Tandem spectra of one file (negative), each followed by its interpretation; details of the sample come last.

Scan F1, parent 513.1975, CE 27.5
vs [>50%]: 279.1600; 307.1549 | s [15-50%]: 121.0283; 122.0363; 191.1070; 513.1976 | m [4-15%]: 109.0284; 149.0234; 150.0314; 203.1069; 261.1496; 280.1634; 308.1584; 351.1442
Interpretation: Losses from the precursor: C6H10O5 to 351.1442. By mass alone: 150.0314 C6H4N3O2-, 122.0363 C5H4N3O-.

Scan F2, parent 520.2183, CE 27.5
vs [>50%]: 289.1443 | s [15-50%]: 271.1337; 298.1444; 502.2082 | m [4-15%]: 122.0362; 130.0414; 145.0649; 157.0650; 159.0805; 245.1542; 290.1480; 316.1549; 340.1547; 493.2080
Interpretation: Losses from the precursor: H2O to 502.2082, HCN to 493.2080. By mass alone: 130.0414 C7H4N3-, 122.0362 C5H4N3O-.

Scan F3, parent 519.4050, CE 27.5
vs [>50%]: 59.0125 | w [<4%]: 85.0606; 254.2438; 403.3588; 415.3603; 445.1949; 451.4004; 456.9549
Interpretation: Tentative composition C32H55O5-.

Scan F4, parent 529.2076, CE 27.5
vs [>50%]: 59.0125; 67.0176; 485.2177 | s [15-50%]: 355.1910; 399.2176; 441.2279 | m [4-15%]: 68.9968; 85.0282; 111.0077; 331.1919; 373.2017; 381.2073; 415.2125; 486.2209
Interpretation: Likely formula C28H34O10 ([M-H]-, ion C28H33O10-).

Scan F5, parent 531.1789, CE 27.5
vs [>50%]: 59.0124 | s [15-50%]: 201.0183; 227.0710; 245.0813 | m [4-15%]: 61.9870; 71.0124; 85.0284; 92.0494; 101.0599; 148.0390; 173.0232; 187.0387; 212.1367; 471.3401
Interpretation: Tentative composition C28H32ClO8-.

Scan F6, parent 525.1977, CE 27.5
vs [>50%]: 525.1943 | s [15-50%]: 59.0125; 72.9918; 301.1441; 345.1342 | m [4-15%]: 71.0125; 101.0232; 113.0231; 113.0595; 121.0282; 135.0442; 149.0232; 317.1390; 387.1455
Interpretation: Losses from the precursor: C6H12O6 to 345.1342.

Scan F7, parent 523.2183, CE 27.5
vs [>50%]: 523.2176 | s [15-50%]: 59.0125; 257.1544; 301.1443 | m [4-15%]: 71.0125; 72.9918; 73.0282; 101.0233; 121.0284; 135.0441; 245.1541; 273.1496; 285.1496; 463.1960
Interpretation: Composition C26H35O11-; not identified further.

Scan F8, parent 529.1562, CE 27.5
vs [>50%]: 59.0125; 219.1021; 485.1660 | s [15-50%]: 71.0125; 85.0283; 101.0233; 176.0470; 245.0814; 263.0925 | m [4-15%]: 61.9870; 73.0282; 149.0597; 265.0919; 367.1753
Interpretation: Losses from the precursor: CO2 to 485.1660.

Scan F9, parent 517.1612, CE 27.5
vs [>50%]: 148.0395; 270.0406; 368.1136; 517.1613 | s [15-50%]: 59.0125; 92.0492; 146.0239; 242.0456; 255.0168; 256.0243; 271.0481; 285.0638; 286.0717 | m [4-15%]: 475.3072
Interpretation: Tentative formulas, best first: C20H29N4O10S- (score 0.08, explains 87%).

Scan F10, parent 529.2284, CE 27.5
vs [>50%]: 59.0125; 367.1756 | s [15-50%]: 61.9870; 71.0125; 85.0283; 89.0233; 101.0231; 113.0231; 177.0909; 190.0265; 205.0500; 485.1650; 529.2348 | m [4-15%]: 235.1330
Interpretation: Losses from the precursor: C6H10O5 to 367.1756.

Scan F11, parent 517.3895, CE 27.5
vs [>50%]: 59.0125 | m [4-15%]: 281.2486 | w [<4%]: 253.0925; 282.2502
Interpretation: Tentative composition C32H53O5-.

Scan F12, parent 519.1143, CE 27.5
vs [>50%]: 299.0194; 314.0430 [C16H10O7-•]; 315.0508 [C16H11O7-]; 519.1137 [precursor] | s [15-50%]: 243.0294 [C13H7O5-]; 255.0295; 271.0246; 300.0268 | m [4-15%]: 151.0029; 199.0392; 227.0343 [C13H7O4-]; 272.0294; 285.0400 [C15H9O6-]; 316.0543
Interpretation: [M-H]- of C24H24O13; a weak lead is isorhamnetin 3-(6''-acetylgalactoside), COc1cc(-c2oc3cc(O)cc(O)c3c(=O)c2OC2OC(COC(C)=O)C(O)C(O)C2O)ccc1O or something close to it. Class: Flavonoids.
Chance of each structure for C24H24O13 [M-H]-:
0.20 isorhamnetin 3-(6''-acetylgalactoside), COc1cc(-c2oc3cc(O)cc(O)c3c(=O)c2OC2OC(COC(C)=O)C(O)C(O)C2O)ccc1O
0.80 something else

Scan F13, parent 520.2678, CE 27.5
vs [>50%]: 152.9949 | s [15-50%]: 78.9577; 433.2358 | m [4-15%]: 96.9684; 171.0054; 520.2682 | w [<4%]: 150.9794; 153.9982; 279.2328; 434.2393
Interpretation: Tentative composition C24H43NO9P-. This spectrum alone may not be enough to confirm it.

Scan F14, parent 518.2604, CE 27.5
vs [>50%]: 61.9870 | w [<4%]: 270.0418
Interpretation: Tentative composition C24H40NO11-.

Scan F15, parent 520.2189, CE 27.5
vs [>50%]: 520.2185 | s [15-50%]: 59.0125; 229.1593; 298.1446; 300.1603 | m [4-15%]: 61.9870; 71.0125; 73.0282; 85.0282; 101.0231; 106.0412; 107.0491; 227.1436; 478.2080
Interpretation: Losses from the precursor: C2H2O to 478.2080. By mass alone: 106.0412 C5H4N3-.

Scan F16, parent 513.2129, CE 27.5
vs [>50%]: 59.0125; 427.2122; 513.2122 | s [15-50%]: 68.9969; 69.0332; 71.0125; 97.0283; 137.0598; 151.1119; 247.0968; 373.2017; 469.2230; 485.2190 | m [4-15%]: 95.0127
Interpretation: Losses from the precursor: CO to 485.2190, CO2 to 469.2230, C3H2O3 to 427.2122.

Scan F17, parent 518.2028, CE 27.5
vs [>50%]: 59.0125; 431.1701; 473.1813 [C25H29O9- (CH3NO lost)]; 500.1922 [C26H30NO9- (H2O lost)] | s [15-50%]: 71.0125; 280.1340 [C18H18NO2-]; 449.1814 [C23H29O9- (C3H3NO lost)] | m [4-15%]: 73.0282; 101.0231; 287.1283 [C17H19O4-]; 458.1834 [C24H28NO8- (C2H4O2 lost)]; 491.1931 [C25H31O10- (HCN lost)]; 501.1947; 518.2079 [precursor]
Interpretation: Tentative composition C26H32NO10-.

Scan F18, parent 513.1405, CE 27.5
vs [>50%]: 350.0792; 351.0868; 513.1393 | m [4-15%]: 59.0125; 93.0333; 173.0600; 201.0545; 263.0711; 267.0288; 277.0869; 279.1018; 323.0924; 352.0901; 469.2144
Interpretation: Likely formula C26H26O11 ([M-H]-, ion C26H25O11-).

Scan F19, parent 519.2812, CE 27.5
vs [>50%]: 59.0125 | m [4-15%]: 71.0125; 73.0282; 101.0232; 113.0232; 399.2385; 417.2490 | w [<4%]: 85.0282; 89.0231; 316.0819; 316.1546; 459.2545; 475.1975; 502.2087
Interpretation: Tentative composition C25H43O11-. This spectrum alone may not be enough to confirm it.

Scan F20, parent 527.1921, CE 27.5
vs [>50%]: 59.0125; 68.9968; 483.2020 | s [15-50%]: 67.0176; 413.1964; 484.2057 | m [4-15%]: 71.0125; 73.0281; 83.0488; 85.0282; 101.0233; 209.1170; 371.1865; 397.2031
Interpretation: Likely formula C28H32O10 ([M-H]-, ion C28H31O10-).

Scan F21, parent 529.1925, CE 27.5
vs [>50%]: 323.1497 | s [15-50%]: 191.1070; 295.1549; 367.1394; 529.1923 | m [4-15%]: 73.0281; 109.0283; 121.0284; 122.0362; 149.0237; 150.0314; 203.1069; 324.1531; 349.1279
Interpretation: Losses from the precursor: C6H10O5 to 367.1394. By mass alone: 150.0314 C6H4N3O2-, 122.0362 C5H4N3O-.

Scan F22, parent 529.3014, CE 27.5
vs [>50%]: 293.2121 [C18H29O3-] | s [15-50%]: 59.0125; 253.0926 [C9H17O8-] | m [4-15%]: 71.0125; 89.0231; 101.0232; 195.1383; 223.1333 [C13H19O3-]; 275.2014 [C18H27O2-]; 294.2156 | w [<4%]: 113.0234; 161.0445; 307.1918; 485.2194
Interpretation: Tentatively the lipid MGMG 18:3;O (C27H46O10, [M-H]-).

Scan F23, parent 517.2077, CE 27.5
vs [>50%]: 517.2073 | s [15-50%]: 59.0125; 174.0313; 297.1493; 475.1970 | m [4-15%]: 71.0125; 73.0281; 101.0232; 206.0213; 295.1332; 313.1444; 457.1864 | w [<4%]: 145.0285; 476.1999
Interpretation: Losses from the precursor: C2H2O to 475.1970, C2H4O2 to 457.1864.

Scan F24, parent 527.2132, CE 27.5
vs [>50%]: 175.0392; 263.0922 [C14H15O5-] | m [4-15%]: 245.0815 [C14H13O4-]; 264.0957 | w [<4%]: 59.0125; 137.0598; 147.0442; 176.0428; 187.0388; 227.0708; 323.1473; 527.2123 [precursor]
Interpretation: Tentative composition C25H35O12-.

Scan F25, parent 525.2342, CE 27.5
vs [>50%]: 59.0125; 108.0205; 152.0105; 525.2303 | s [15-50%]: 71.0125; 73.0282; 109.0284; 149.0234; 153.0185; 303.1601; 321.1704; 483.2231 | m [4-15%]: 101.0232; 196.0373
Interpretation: By mass alone: 108.0205 C4H2N3O-.

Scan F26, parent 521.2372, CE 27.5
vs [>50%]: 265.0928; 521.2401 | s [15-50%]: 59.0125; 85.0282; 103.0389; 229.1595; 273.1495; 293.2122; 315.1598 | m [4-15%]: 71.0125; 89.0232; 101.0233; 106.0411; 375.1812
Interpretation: By mass alone: 106.0411 C5H4N3-.

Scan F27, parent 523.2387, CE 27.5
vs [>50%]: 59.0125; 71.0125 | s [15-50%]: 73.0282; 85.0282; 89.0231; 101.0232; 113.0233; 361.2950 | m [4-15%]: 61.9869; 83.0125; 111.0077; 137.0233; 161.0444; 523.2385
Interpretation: Tentative formulas, best first: C28H35N4O4S- (score 0.10, explains 91%).

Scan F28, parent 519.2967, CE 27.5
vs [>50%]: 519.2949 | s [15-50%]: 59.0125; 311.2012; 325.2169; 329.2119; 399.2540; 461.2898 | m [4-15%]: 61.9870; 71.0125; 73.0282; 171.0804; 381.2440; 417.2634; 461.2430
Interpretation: Tentative composition C29H43O8-.

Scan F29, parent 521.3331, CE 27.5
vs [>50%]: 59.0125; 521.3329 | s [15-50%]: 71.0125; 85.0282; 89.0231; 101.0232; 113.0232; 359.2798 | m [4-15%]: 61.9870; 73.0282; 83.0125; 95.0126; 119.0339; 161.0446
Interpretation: Losses from the precursor: C6H10O5 to 359.2798.

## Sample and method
Species named by the depositors: Citrus trifoliata
Instrument: Q Exactive
Study: Reference metabolome of Citrus trifoliata, several tissues, redundant spectra removed
